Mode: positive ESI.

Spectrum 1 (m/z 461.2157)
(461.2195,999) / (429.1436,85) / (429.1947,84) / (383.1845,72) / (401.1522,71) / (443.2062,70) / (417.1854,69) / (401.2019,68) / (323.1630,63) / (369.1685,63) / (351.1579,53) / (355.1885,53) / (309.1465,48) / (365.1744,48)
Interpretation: Ion formula probably C25H33O8+. Observed at 461 s.

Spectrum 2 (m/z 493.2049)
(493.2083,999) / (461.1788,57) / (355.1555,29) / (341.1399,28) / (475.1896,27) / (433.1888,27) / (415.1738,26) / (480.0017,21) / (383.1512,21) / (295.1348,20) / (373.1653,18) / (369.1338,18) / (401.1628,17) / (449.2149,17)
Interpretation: Precursor loses CH4O to 461.1788, CO2 to 449.2149. Observed at 461 s.

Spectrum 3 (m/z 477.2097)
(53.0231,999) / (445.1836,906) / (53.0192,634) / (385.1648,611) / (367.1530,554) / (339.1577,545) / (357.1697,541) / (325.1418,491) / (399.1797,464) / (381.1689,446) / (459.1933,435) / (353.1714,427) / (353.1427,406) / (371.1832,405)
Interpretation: Precursor loses CH4O to 445.1836. Observed at 473 s.

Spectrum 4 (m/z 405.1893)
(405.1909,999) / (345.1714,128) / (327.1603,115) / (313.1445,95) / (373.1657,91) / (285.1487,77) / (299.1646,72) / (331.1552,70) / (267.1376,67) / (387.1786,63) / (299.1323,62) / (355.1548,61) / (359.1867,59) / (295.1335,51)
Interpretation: Ion formula probably C22H29O7+. This spectrum alone may not be enough to confirm it. Observed at 475 s.

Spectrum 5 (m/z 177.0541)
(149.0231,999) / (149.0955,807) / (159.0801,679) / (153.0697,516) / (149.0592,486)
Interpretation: Composition C10H9O3+; not identified further. This scan alone may not settle the call. Observed at 476 s.

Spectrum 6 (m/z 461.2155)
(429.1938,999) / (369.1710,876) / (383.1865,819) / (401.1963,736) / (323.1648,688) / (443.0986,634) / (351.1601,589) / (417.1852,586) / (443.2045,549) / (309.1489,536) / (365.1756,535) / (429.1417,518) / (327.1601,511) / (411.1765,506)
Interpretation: Composition C25H33O8+; not identified further. This scan alone may not settle the call. Observed at 481 s.

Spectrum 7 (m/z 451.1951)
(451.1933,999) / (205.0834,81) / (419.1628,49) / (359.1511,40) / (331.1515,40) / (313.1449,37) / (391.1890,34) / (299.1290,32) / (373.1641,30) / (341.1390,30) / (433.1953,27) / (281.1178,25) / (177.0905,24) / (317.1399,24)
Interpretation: Ion formula probably C23H31O9+. This scan alone may not settle the call. Observed at 484 s.

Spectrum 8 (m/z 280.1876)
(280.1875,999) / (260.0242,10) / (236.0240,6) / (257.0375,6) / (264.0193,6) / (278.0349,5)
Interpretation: Composition C14H27NNaO3+; not identified further. This ion alone may not settle the call. Observed at 485 s.

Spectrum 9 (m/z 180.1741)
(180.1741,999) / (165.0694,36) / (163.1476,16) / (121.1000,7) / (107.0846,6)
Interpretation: Composition C12H22N+; not identified further. May be an in-source fragment. Observed at 486 s.

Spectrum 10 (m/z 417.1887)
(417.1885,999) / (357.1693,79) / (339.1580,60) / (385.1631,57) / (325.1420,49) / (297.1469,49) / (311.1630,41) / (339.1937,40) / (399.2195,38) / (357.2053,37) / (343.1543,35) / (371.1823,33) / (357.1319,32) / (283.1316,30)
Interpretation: Precursor loses CH2O2 to 371.1823. Observed at 492 s.

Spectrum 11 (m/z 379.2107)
(347.1833,999) "C20H27O5+" / (301.1792,748) "C19H25O3+" / (273.1840,580) "C18H25O2+" / (291.1951,519) "C18H27O3+" / (319.1907,450) / (301.1431,401) "C18H21O4+" / (287.1259,400) / (329.1741,366) "C20H25O4+" / (319.1563,348) / (259.1313,337) "C16H19O3+" / (305.1387,320) / (283.1685,276) "C19H23O2+" / (153.0903,274) "C9H13O2+" / (245.1160,270) "C15H17O3+"
Interpretation: C21H31O6+; most likely C21H30O6 as [M+H]+. No structure assigned. Observed at 495 s.

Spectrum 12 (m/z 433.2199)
(433.2205,999) "precursor" / (355.1888,169) "C22H27O4+" / (341.1735,151) "C21H25O4+" / (373.1622,141) "C21H25O6+" / (401.1526,136) / (401.1979,122) / (373.2049,120) / (341.1363,120) / (313.1420,115) "C19H21O4+" / (383.1842,113) "C23H27O5+" / (359.1837,109) "C21H27O5+" / (355.1519,91) "C21H23O5+" / (295.1676,91) "C20H23O2+" / (323.1630,89) "C21H23O3+"
Interpretation: Ion formula probably C24H33O7+. This scan alone may not settle the call. Observed at 498 s.
Possible structures (probability): Eplerenone hydroxy acid, COC(=O)C1CC2=CC(=O)CCC2(C)C23OC2CC2(C)C(CCC2(O)CCC(=O)O)C13 as [M+H]+, p=0.11 | Chrolactomycin, C=C1C(=O)C2(OC)C(=O)OC34CC(C)C(C(=O)O)=CC3CCCC(C)CC(C)C1OC24 as [M+H]+, p=0.09 | Nigakilactone E, COC1=CC(C)C2CC3OC(=O)CC4C(C)(O)C(OC)C(OC(C)=O)C(C2(C)C1=O)C34C as [M+H-H2O]+, p=0.04 | something else, p=0.76

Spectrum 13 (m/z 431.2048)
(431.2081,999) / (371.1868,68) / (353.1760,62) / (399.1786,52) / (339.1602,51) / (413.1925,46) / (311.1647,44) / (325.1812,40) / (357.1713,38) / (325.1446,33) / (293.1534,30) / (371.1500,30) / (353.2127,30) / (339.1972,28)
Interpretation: Precursor loses H2O to 413.1925, CH4O to 399.1786. Observed at 500 s.

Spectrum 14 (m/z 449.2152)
(417.1902,999) "C23H29O7+" / (339.1576,526) "C21H23O4+" / (357.1702,411) / (389.2008,406) / (371.1841,399) "C22H27O5+" / (311.1633,389) "C20H23O3+" / (375.1819,317) / (353.1738,314) "C22H25O4+" / (431.2062,295) / (389.1534,289) / (297.1468,287) "C19H21O3+" / (329.1395,270) / (311.1265,259) / (329.1714,254)
Interpretation: C24H33O8+; most likely C24H32O8 as [M+H]+. No structure assigned. Observed at 501 s.

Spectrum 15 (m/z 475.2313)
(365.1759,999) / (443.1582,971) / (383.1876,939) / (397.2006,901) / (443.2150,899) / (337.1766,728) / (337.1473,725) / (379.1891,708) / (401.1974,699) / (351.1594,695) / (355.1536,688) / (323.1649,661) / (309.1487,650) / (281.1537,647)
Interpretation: Ion formula probably C26H35O8+. Observed at 501 s.

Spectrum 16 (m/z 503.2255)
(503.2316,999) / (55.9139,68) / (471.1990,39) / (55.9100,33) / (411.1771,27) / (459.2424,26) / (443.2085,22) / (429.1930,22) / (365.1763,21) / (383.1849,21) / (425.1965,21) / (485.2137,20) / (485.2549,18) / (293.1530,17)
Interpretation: Precursor loses H2O to 485.2137, CH4O to 471.1990. Observed at 503 s.

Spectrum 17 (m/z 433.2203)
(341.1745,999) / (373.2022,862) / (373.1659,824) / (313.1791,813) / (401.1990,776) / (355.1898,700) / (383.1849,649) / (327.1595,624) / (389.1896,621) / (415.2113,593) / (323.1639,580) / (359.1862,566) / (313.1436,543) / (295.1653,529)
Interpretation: Ion formula probably C24H33O7+. This scan alone may not settle the call. Observed at 521 s.

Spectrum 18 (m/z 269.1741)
(195.1372,999) "C12H19O2+" / (193.1581,92) "C13H21O+" / (191.1423,68) "C13H19O+" / (209.1311,61) / (135.0798,60) "C9H11O+" / (151.1477,59) "C11H19+" / (137.0956,54) "C9H13O+" / (269.1741,53) "precursor" / (237.1468,51) "C14H21O3+" / (139.0748,48) "C8H11O2+" / (109.1007,46) "C8H13+" / (149.1321,43) "C11H17+" / (241.1219,37) / (175.1475,36)
Interpretation: C15H25O4+; most likely C15H24O4 as [M+H]+. No structure assigned. Observed at 529 s.

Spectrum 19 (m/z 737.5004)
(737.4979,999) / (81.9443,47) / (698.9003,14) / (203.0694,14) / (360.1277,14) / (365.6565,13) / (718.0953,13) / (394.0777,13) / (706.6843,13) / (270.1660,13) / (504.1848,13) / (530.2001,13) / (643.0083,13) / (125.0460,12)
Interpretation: Composition C36H74NaO13+; not identified further. This ion alone may not settle the call. Observed at 534 s.

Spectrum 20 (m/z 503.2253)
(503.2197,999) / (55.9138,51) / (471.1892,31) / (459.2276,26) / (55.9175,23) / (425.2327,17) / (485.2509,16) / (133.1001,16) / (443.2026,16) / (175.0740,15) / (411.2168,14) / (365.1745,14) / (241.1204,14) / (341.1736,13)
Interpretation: Precursor loses C2H4O2 to 443.2026. Observed at 534 s.

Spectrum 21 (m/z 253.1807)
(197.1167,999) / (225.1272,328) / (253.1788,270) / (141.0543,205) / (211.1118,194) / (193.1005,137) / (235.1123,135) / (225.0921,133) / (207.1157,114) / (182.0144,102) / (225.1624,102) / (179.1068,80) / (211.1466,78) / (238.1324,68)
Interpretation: Precursor loses C4H8 to 197.1167. Small ions: 141.0543 C7H9O3+. Observed at 538 s.

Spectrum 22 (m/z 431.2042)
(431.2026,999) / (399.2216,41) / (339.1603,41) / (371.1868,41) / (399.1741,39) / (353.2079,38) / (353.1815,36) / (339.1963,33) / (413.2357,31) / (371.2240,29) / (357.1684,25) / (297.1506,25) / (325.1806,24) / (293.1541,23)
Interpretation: Ion formula probably C24H31O7+. This scan alone may not settle the call. Observed at 539 s.

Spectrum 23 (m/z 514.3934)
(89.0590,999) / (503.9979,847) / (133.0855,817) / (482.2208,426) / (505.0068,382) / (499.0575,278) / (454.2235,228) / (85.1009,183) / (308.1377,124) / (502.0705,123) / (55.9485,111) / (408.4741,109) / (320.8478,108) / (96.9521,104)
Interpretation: Composition C25H56NO9+; not identified further. This scan alone may not settle the call. Observed at 544 s.

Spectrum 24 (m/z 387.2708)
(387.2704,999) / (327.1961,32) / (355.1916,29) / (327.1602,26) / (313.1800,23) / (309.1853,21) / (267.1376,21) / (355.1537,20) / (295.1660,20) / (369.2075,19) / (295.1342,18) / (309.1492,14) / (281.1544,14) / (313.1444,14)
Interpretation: Ion formula probably C19H40NaO6+. This ion alone may not settle the call. Observed at 545 s.

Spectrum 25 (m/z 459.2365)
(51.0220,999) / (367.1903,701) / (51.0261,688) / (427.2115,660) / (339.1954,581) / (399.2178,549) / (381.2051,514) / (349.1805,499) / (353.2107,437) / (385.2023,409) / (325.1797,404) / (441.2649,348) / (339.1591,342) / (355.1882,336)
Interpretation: Ion formula probably C26H35O7+. Observed at 546 s.

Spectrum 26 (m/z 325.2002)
(237.1116,999) "C13H17O4+" / (209.1167,480) "C12H17O3+" / (269.1376,155) "C14H21O5+" / (293.1782,35) / (265.1582,34) / (251.1467,34) / (265.1221,33) / (293.1526,27) / (181.0492,26) / (251.1265,18) / (307.1691,15) / (297.1852,15) / (237.1559,14) / (219.1006,13)
Interpretation: C18H29O5+; most likely C18H28O5 as [M+H]+. No structure assigned. This scan alone may not settle the call. Observed at 550 s.

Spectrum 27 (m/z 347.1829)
(347.1834,999) "precursor" / (319.0502,71) / (287.1639,67) "C18H23O3+" / (315.1589,49) / (255.1377,37) "C17H19O2+" / (269.1530,36) "C18H21O2+" / (273.1459,30) / (301.0409,27) / (291.1188,27) / (227.1426,25) "C16H19O+" / (329.1749,25) / (315.1956,24) / (287.2001,21) / (241.1574,21) "C17H21O+"
Interpretation: Ion formula probably C20H27O5+. Observed at 550 s.

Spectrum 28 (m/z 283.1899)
(165.1633,999) "C12H21+" / (223.1113,893) / (209.1533,795) "C13H21O2+" / (163.1476,582) "C12H19+" / (181.0854,453) "C10H13O3+" / (205.1582,448) "C14H21O+" / (109.1006,425) "C8H13+" / (233.1526,395) "C15H21O2+" / (123.1164,371) "C9H15+" / (195.1012,368) "C11H15O3+" / (153.0905,311) "C9H13O2+" / (95.0850,310) "C7H11+" / (223.1478,302) / (283.1920,298) "precursor"
Interpretation: C16H27O4+; most likely C16H26O4 as [M+H]+. No structure assigned. Observed at 552 s.

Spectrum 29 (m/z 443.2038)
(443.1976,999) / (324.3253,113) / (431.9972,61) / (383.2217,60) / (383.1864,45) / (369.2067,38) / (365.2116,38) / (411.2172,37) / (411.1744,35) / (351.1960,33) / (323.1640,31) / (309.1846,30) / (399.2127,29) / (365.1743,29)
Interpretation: Precursor loses CO2 to 399.2127. Observed at 553 s.

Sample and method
Source given for the study: environmental samples
Acquired on: Q Exactive
Material: deep seawater dissolved organic matter
Setting: Station M, Pacific, deep water (>500 m)
Dataset: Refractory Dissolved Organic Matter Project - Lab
Tags: dissolved organic matter
MassIVE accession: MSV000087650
